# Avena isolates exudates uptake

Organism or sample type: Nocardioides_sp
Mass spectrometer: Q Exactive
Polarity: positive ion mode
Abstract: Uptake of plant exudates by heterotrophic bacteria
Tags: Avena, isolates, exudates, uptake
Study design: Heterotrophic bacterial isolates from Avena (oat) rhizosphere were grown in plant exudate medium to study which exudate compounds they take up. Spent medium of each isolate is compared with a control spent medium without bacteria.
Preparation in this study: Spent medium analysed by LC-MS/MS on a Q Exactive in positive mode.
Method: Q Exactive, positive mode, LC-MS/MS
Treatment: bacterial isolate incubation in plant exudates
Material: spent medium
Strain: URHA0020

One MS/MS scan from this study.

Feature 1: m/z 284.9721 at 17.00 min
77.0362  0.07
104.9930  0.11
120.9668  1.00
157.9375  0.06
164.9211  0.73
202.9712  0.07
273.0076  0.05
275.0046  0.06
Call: Likely inorganic or metal-containing ion. Estimated probability 0.80.
